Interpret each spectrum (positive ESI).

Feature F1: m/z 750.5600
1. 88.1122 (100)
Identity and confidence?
Tentative formulas, best first: C47H77NO4P+ (59% of fragment height). Low-mass fragments fit 88.1122 C5H14N+.

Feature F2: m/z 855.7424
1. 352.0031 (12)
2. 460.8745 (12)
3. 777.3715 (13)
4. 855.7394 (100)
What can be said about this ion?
Ion formula probably C53H100NaO6+. This scan alone may not settle the call.

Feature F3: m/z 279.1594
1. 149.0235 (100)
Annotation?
[M+H]+ of C16H22O4; best candidate, uncertain: MEHP, CCCCC(CC)COC(=O)c1ccccc1C(=O)O. Likely class: Benzene and substituted derivatives. Estimated probability 0.65.
Ranked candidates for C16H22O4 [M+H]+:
- MEHP, CCCCC(CC)COC(=O)c1ccccc1C(=O)O, p=0.65
- Octyl hydrogen phthalate, CCCCCCCCOC(=O)c1ccccc1C(=O)O, p=0.04
- not listed, p=0.31
Peak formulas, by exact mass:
- 149.0235 C8H5O3+ loss of C8H18O

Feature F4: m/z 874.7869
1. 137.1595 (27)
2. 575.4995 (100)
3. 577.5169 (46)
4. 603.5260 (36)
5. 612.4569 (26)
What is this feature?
Ion formula C55H104NO6+; adduct and structure open.

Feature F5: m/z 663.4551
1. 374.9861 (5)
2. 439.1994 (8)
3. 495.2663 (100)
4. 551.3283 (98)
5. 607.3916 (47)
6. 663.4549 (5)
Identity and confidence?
Likely Tris(2,4-di-tert-butylphenyl)phosphate, CC(C)(C)c1ccc(OP(=O)(Oc2ccc(C(C)(C)C)cc2C(C)(C)C)Oc2ccc(C(C)(C)C)cc2C(C)(C)C)c(C(C)(C)C)c1 (C42H63O4P, [M+H]+). Likely class: Organic phosphoric acids and derivatives. Estimated probability 0.80.
Ranked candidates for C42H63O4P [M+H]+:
- Tris(2,4-di-tert-butylphenyl)phosphate, CC(C)(C)c1ccc(OP(=O)(Oc2ccc(C(C)(C)C)cc2C(C)(C)C)Oc2ccc(C(C)(C)C)cc2C(C)(C)C)c(C(C)(C)C)c1, p=0.80
- tris(3,5-ditert-butylphenyl) phosphate, CC(C)(C)c1cc(OP(=O)(Oc2cc(C(C)(C)C)cc(C(C)(C)C)c2)Oc2cc(C(C)(C)C)cc(C(C)(C)C)c2)cc(C(C)(C)C)c1, p=0.04
- not listed, p=0.16
Peak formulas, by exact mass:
- 663.4549 C42H64O4P+ precursor
- 607.3916 C38H56O4P+ loss of C4H8
- 551.3283 C34H48O4P+ loss of C8H16
- 495.2663 C30H40O4P+ loss of C12H24

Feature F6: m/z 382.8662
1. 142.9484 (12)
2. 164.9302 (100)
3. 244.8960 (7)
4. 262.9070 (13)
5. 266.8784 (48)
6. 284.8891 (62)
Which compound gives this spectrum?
Reads as inorganic or metal-containing ion. Estimated probability 0.80.

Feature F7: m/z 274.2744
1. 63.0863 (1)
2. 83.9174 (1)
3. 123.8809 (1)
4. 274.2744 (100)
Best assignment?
Ion formula probably C16H36NO2+.

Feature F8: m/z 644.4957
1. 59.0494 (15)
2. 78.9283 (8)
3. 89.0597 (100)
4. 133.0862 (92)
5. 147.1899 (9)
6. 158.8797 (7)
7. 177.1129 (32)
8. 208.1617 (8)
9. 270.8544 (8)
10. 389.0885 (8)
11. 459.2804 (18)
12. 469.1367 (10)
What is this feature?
Likely formula C32H66O11 ([M+NH4]+, ion C32H70NO11+). Estimated probability 0.86.
Ranked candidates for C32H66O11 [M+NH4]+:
- CCCCCCCCCCCCOCCOCCOCCOCCOCCOCCOCCOCCOCCOCCO, p=0.37
- CC(C)CC(C)CC(CC(C)C)OCCOCCOCCOCCOCCOCCOCCOCCOCCOCCO, p=0.06
- CCCCCCCCCCC(C)OCCOCCOCCOCCOCCOCCOCCOCCOCCOCCO (in silico), p=0.04
- not listed, p=0.53
Peak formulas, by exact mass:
- 459.2804 C20H43O11+ loss of C12H27N
- 177.1129 C8H17O4+
- 133.0862 C6H13O3+
- 89.0597 C4H9O2+
- 59.0494 C3H7O+

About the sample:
Sample origin: Homo sapiens
Acquired on: Thermo Q Exactive Orbitrap
This injection: extract: butanol-methanol (1:1); method: positive polarity, reversed-phase C18; material: LNCaP AI cells; chromatography: Reversed phase; Acquity CSH C18 (100 x 2.1mm, 1.7um)
Title: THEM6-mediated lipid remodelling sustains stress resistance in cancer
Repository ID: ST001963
